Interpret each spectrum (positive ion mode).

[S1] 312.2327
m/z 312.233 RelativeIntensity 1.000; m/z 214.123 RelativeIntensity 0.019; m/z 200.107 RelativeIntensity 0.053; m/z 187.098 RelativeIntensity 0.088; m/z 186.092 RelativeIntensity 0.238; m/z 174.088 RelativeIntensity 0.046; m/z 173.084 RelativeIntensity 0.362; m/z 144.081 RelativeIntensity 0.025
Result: [M+H]+ of C21H29NO; a weak lead is CCCCCCCCC=CCc1[nH]c2ccccc2c(=O)c1C or something close to it. Class: Quinolines and derivatives. Estimated probability 0.55. tR 11.7 min.
Structure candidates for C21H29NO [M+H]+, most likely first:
  CCCCCCCCC=CCc1[nH]c2ccccc2c(=O)c1C 55%
  CCCCCCCC=CCCc1cc(=O)c2ccccc2n1C (in silico) 4%
  something else 41%
Fragment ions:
  144.081 = C10H10N+ (C11H20O lost)
  173.084 = C11H11NO+•
  186.092 = C12H12NO+ (C9H18 lost)
  187.098 = C12H13NO+•
  200.107 = C13H14NO+ (C8H16 lost)
  214.123 = C14H16NO+ (C7H14 lost)
  312.233 = precursor

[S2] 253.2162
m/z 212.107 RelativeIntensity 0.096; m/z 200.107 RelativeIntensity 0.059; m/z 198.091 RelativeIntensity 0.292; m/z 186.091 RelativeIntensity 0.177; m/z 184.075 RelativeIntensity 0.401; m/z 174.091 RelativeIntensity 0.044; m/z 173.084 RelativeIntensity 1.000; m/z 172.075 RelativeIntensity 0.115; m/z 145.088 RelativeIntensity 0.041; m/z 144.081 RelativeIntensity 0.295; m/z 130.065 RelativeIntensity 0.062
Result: Unknown. tR 8.9 min.

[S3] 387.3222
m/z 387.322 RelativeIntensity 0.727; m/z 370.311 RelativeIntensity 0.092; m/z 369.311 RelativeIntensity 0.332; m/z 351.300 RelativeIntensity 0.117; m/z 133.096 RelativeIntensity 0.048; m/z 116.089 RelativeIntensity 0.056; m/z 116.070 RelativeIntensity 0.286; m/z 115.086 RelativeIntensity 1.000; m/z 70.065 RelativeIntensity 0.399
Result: [M+H]+ of C21H42N2O4; probably 3-hydroxyhexadecanoyl ornithine, CCCCCCCCCCCCCC(O)CC(=O)NC(CCCN)C(=O)O or a near isomer. Class: Carboxylic acids and derivatives. Estimated probability 0.71. tR 9.7 min.
Structure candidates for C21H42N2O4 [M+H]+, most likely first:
  3-hydroxyhexadecanoyl ornithine, CCCCCCCCCCCCCC(O)CC(=O)NC(CCCN)C(=O)O 28%
  something else 72%
Fragment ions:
  70.065 = C4H8N+
  115.086 = C5H11N2O+
  116.070 = C5H10NO2+
  133.096 = C5H13N2O2+
  351.300 = C21H39N2O2+ (2 H2O lost)
  369.311 = C21H41N2O3+ (H2O lost)
  387.322 = precursor

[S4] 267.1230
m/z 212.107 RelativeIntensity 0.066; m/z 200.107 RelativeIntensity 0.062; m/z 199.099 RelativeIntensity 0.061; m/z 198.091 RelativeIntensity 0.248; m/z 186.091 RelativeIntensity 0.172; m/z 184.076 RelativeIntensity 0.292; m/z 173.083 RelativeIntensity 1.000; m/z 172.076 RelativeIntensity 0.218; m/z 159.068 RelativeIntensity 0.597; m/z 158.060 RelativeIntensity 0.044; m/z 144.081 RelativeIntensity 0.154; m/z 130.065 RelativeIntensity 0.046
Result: Likely calcium adduct ion: CaC8H23N2O5+. Estimated probability 0.66. tR 9.7 min.

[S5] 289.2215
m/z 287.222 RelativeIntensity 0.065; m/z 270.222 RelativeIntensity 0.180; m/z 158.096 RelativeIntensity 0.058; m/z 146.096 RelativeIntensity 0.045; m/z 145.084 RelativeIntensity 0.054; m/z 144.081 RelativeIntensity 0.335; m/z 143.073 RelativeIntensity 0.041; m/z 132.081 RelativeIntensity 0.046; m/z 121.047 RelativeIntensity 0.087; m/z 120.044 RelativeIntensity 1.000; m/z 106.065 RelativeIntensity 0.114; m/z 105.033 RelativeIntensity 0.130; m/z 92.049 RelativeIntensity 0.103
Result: No annotation. tR 13.4 min.

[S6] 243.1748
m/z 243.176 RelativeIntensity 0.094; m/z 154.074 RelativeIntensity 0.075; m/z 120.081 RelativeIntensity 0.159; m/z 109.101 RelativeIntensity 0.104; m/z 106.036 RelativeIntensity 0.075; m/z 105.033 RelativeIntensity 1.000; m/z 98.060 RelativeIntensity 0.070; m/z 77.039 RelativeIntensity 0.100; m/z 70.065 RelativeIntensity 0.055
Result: Candidate ion formulas, none certain: C17H23O+ (53% of fragment height). Under C17H23O+: main product ions: 109.101 C8H13+, 105.033 C7H5O+, 77.039 C6H5+. tR 11.4 min.

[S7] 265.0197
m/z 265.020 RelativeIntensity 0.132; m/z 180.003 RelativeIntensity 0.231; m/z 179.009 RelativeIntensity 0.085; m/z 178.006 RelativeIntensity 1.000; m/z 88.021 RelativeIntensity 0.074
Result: Candidate ion formulas, none certain: C12H10ClN2OS+ (88% of fragment height); C11H10N2O2PS+ (88% of fragment height). The first would be C12H9ClN2OS as [M+H]+. Under C12H10ClN2OS+: fragment formulas: 178.006 C9H5ClNO+, 88.021 C3H6NS+. tR 8.7 min.

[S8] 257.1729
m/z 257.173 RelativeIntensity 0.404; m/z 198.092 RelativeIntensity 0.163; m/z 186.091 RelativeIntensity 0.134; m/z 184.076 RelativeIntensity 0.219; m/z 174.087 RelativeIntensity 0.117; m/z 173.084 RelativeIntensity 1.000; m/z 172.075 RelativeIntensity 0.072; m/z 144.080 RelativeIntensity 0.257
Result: The ion is C17H22NO+. Class: Quinolines and derivatives. The selected precursor is its M+1 isotope peak. Estimated probability 0.93. tR 13.9 min.

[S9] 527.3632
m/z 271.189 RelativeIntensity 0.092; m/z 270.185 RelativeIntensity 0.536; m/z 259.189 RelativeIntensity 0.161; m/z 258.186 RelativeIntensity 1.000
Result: Best ion formula, uncertain: C35H47N2O2+. Estimated probability 0.73. tR 9.4 min.
Fragment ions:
  258.186 = C17H24NO+
  270.185 = C18H24NO+

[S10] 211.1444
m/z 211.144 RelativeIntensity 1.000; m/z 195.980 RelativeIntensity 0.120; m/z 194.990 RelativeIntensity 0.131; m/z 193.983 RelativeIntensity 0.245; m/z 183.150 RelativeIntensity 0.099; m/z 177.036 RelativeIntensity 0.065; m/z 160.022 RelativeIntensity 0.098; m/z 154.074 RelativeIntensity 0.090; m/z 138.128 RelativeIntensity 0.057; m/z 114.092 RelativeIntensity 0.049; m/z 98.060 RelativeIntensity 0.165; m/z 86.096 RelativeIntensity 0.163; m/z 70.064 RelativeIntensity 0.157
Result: The ion is C11H19N2O2+. Class: Carboxylic acids and derivatives. Estimated probability 0.99. tR 11.3 min.
Fragment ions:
  70.064 = C4H8N+ (C7H11NO2 lost)
  86.096 = C5H12N+ (C6H7NO2 lost)
  98.060 = C5H8NO+ (C6H11NO lost)
  114.092 = C6H12NO+ (C5H7NO lost)
  138.128 = C9H16N+ (C2H3NO2 lost)
  154.074 = C7H10N2O2+•
  183.150 = C10H19N2O+ (CO lost)
  211.144 = precursor

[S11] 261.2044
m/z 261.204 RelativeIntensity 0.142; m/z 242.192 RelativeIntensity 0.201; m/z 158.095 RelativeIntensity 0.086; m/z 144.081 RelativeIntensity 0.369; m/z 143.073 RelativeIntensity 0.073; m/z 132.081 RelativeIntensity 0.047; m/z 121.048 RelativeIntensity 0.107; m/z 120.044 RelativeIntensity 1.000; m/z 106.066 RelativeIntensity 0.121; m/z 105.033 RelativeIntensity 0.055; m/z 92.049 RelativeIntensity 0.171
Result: The ion is C17H26NO+. The selected precursor is its M+1 isotope peak. Estimated probability 0.93. tR 11.7 min.

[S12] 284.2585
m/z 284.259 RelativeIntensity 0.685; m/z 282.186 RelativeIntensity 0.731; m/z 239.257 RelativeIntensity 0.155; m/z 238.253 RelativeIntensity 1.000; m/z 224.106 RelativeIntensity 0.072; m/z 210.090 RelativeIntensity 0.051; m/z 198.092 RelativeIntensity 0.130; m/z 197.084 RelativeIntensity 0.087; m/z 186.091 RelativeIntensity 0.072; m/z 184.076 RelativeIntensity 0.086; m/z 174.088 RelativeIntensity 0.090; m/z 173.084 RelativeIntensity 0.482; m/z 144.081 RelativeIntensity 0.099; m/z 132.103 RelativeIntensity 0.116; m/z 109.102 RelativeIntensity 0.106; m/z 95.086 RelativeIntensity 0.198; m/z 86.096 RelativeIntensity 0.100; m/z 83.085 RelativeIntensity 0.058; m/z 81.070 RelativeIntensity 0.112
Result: C17H34NO2+; most likely C17H33NO2 as [M+H]+. No structure assigned. Estimated probability 0.78. tR 9.9 min.
Structure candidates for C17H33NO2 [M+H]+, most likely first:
  azacycloheptadecane-2-carboxylic acid, O=C(O)C1CCCCCCCCCCCCCCCN1 13%
  CCCCCCCCCCCC1CCCC(C(=O)O)N1 (in silico) 6%
  something else 81%
Fragment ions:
  81.070 = C6H9+
  83.085 = C6H11+
  86.096 = C5H12N+ (C12H22O2 lost)
  95.086 = C7H11+ (C10H23NO2 lost)
  109.102 = C8H13+ (C9H21NO2 lost)
  132.103 = C6H14NO2+ (C11H20 lost)
  238.253 = C16H32N+ (CH2O2 lost)
  284.259 = precursor

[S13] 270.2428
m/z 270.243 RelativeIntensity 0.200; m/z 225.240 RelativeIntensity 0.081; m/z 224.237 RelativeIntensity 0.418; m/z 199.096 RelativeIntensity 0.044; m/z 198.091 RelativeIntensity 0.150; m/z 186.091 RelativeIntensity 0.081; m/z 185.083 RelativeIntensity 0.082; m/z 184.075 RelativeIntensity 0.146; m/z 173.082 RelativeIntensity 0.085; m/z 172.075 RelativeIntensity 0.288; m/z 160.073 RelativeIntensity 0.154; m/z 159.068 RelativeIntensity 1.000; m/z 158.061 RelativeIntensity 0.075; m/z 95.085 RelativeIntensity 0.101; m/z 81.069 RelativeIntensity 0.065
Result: C16H32NO2+; most likely C16H31NO2 as [M+H]+. No structure assigned. tR 9.3 min.

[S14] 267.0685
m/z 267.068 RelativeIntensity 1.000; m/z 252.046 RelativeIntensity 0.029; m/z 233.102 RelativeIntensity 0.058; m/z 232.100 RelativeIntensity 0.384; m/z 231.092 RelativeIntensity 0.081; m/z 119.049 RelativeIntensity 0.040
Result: C16H12ClN2+; most likely C16H11ClN2 as [M+H]+. No structure assigned. Estimated probability 0.78. tR 8.2 min.
Fragment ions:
  231.092 = C16H11N2+ (HCl lost)
  232.100 = C16H12N2+•
  267.068 = precursor

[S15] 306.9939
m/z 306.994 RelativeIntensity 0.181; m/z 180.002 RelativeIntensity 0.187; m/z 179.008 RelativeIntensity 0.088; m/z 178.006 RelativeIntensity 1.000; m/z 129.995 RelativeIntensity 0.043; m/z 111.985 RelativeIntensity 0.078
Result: [M+H]+ of C13H7ClN2O3S; a weak lead is O=C(O)c1csc(C(=O)c2c[nH]c3ccc(Cl)cc23)n1 or something close to it. Class: Indoles and derivatives. Estimated probability 0.50. tR 8.2 min.
Structure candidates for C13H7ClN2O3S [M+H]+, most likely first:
  O=C(O)c1csc(C(=O)c2c[nH]c3ccc(Cl)cc23)n1 35%
  O=C(O)c1csc(C(=O)c2c[nH]c3cccc(Cl)c23)n1 (in silico) 6%
  O=C(O)c1csc(C(=O)c2c[nH]c3c(Cl)cccc23)n1 (in silico) 4%
  something else 55%
Fragment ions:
  111.985 = C4H2NOS+ (C9H6ClNO2 lost)
  129.995 = C4H4NO2S+ (C9H4ClNO lost)
  178.006 = C9H5ClNO+ (C4H3NO2S lost)
  306.994 = precursor

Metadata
Sample origin: Burkholderia
MS platform: impact
Run details: extract: ethyl acetate; medium: LB; strain: Burkholderia ambifaria H14274; time: 48 h
Project: Burkholderia trimethoprim LB
